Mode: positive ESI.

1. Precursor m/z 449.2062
104.0513   0.73 (C4H10NS+)
110.0722   0.21
116.0679   0.27
130.0808   0.24
183.1475   0.35 (C10H19N2O+)
185.0908   0.47 (C8H13N2O3+)
186.0859   0.15 (C7H12N3O3+)
203.0967   0.54
211.1411   0.38 (C6H19N4O4+)
247.1116   1.00 (C10H19N2O3S+)
248.1160   0.16
312.1344   0.14
316.1320   0.57 (C13H22N3O4S+ loss of C5H11NO3)
334.1443   0.30
404.6912   0.19
409.7061   0.16
447.2289   0.24
449.2022   0.29 (precursor)
Call: Ion C18H33N4O7S+, likely [M+H]+ of C18H32N4O7S; structure open. RT 1.6 min.
Ranked candidates for C18H32N4O7S [M+H]+: 0.40 CSCCC(NC(=O)C(NC(=O)C(N)C(C)O)C(C)O)C(=O)N1CCCC1C(=O)O; 0.60 something else

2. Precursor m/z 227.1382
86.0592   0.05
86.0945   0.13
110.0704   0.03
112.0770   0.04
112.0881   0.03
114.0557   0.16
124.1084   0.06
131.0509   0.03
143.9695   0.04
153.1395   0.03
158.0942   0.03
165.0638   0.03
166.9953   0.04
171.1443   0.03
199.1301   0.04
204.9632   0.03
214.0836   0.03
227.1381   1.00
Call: The ion is C11H19N2O3+. This scan alone may not settle the call. RT 1.6 min.

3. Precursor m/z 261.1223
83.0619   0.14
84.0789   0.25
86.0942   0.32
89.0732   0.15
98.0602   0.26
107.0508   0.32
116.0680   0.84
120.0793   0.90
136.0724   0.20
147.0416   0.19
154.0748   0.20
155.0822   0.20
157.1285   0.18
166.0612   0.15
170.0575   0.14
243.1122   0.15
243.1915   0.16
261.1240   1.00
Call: Ion formula probably C14H17N2O3+. RT 1.6 min.

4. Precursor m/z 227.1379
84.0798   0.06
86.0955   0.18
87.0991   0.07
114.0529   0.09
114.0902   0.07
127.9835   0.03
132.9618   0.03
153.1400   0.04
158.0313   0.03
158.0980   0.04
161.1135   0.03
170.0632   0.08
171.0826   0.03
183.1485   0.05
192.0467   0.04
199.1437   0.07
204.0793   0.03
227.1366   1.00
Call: The ion is C11H19N2O3+. This scan alone may not settle the call. RT 1.6 min.

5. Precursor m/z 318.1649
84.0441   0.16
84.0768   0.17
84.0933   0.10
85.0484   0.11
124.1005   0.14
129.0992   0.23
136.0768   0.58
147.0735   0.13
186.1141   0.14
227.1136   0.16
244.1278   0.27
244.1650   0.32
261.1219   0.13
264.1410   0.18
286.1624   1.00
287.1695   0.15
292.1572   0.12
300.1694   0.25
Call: Ion formula probably C13H24N3O6+. This scan alone may not settle the call. RT 1.7 min.

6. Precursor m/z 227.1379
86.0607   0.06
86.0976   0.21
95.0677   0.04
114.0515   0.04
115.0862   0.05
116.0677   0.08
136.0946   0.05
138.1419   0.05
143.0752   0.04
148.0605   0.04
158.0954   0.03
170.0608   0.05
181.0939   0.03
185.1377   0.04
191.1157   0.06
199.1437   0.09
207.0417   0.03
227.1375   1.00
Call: The ion is C11H19N2O3+. This scan alone may not settle the call. RT 1.7 min.

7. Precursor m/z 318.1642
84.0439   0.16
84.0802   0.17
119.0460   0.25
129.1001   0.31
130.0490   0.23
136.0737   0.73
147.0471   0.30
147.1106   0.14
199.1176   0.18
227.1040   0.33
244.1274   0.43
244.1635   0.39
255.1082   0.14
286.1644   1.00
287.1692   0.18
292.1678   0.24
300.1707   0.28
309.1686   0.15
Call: Ion formula probably C13H24N3O6+. This scan alone may not settle the call. RT 1.7 min.

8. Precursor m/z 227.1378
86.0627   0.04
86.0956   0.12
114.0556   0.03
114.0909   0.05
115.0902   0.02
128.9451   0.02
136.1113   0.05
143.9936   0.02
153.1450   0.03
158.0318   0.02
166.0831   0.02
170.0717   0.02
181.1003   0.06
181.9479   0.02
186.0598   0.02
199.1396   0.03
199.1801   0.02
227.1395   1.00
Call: Ion formula probably C11H19N2O3+. RT 1.8 min.

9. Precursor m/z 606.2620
84.0417   0.21
102.0551   0.30 (C4H8NO2+)
159.0773   0.16
181.0892   0.18 (C13H11N+•)
199.0671   0.19
203.1023   0.51 (C8H15N2O4+)
204.1024   0.16 (C12H14NO2+)
231.0969   0.59 (C9H15N2O5+)
245.0785   0.50
303.1631   0.18 (C12H23N4O5+)
346.1263   0.69 (C15H22O9+•)
358.1595   0.21 (C15H24N3O7+)
376.1723   0.24
475.1593   0.36 (C22H25N3O9+•)
476.1675   0.21 (C22H26N3O9+ loss of C2H14N2O4)
588.2421   0.20
604.2700   0.23
606.2598   1.00 (precursor)
Call: Ion C24H40N5O13+, likely [M+H]+ of C24H39N5O13; structure open. This scan alone may not settle the call. RT 1.8 min.

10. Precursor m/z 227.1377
80.0471   0.01
84.0806   0.01 (C5H10N+ loss of C6H9NO3)
86.0588   0.08 (C4H8NO+ loss of C7H11NO2)
86.0955   0.14 (C5H12N+ loss of C6H7NO3)
87.0618   0.01
114.0532   0.04
114.0858   0.01
135.1051   0.01
136.1076   0.02
153.1386   0.02 (C9H17N2+ loss of C2H2O3)
154.1237   0.01
169.0600   0.01 (C7H9N2O3+ loss of C4H10)
181.0987   0.03
181.1322   0.02 (C10H17N2O+ loss of CH2O2)
183.1451   0.01
199.1422   0.06 (C10H19N2O2+ loss of CO)
203.0581   0.01
227.1377   1.00 (precursor)
Call: [M+H]+ of C11H18N2O3; a weak lead is cyclo(L-Leu-L-4-Hyp), CC(C)CC1NC(=O)C2CC(O)CN2C1=O or something close to it. Likely class: Carboxylic acids and derivatives. RT 1.8 min.
Ranked candidates for C11H18N2O3 [M+H]+: 0.08 CCC(C)C1NC(=O)C2CC(O)CN2C1=O; 0.06 cyclo(L-Leu-L-4-Hyp), CC(C)CC1NC(=O)C2CC(O)CN2C1=O; 0.86 something else

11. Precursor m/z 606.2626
84.0430   0.26
101.0654   0.33
102.0513   0.25
140.0663   0.27
172.0584   0.31 (C5H8N4O3+•)
181.0585   0.29
185.0911   0.37 (C8H13N2O3+)
199.0694   0.27
203.1015   0.86 (C8H15N2O4+)
217.0819   0.44 (C8H13N2O5+)
231.0963   1.00 (C9H15N2O5+)
245.0756   0.80 (C9H13N2O6+)
346.1192   0.86 (C8H20N5O10+)
347.1248   0.21
447.1710   0.25 (C17H27N4O10+ loss of C7H13NO3)
475.1690   0.74
589.2573   0.22 (C24H39N5O12+•)
606.2635   0.81 (precursor)
Call: Ion C24H40N5O13+, likely [M+H]+ of C24H39N5O13; structure open. This scan alone may not settle the call. RT 1.8 min.

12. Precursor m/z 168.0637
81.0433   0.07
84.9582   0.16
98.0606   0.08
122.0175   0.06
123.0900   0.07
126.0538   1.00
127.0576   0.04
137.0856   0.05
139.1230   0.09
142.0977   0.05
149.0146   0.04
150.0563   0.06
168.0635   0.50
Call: Neutral losses: C2H2O to 126.0538. Low-mass fragments fit 98.0606 C5H8NO+. No formula scored well. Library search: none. RT 1.8 min.

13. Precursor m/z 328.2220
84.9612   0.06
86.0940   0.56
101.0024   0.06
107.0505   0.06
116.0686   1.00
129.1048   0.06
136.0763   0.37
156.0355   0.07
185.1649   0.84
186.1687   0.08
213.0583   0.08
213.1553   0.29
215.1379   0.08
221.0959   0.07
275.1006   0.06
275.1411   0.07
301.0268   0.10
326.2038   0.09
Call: Ion C16H30N3O4+, likely [M+H]+ of C16H29N3O4; structure open. Some main peaks are unassigned, so the spectrum may be mixed. RT 1.8 min.

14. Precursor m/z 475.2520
84.0411   0.08 (C2H7NNaO+)
86.0950   0.06 (C5H12N+)
110.0681   0.08 (C3H9N3Na+)
214.1177   0.06 (C9H16N3O3+)
227.1380   0.07 (C11H19N2O3+)
249.1178   0.93
250.1228   0.13
251.0808   1.00
252.0800   0.06 (C19H10N+)
253.0790   0.06 (C9H14N2NaO5+)
261.1433   0.08
267.1296   0.28
283.1745   0.05
360.1595   0.06
360.6553   0.06
365.6611   0.08
368.6818   0.10
391.9027   0.05
Call: The ion is C22H36N4NaO6+. This scan alone may not settle the call. RT 1.8 min.

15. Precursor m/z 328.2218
86.0951   0.40 (C5H12N+)
87.0978   0.06
107.0464   0.17 (C5H5N3+•)
110.0720   0.06
114.0384   0.05
116.0702   1.00 (C5H10NO2+)
117.0714   0.10
136.0724   0.47
185.1642   0.97 (C10H21N2O+ loss of C6H9NO3)
186.1646   0.07
213.1581   0.46 (C11H21N2O2+ loss of C5H9NO2)
214.1593   0.05
221.0916   0.14
229.1522   0.06 (C11H21N2O3+ loss of C5H9NO)
236.1366   0.04
299.1346   0.11
Call: [M+H]+ of C16H29N3O4; a weak lead is Ile-Val-Pro, CCC(C)C(N)C(=O)NC(C(=O)N1CCCC1C(=O)O)C(C)C or something close to it. RT 1.8 min.
Ranked candidates for C16H29N3O4 [M+H]+: 0.29 Val-Leu-Pro, CC(C)CC(NC(=O)C(N)C(C)C)C(=O)N1CCCC1C(=O)O; 0.14 Val-Ile-Pro, CCC(C)C(NC(=O)C(N)C(C)C)C(=O)N1CCCC1C(=O)O; 0.06 Ile-Val-Pro, CCC(C)C(N)C(=O)NC(C(=O)N1CCCC1C(=O)O)C(C)C; 0.05 Leu-Val-Pro, CC(C)CC(N)C(=O)NC(C(=O)N1CCCC1C(=O)O)C(C)C; 0.46 something else

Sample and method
Source given for the study: Homo sapiens
MS platform: maXis
Method: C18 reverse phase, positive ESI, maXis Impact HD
Setting: anaerobic
Extract: SPE, 100% methanol elution
Medium: reinforced clostridial medium
Material: culture supernatant
Study: HMP cultures full set
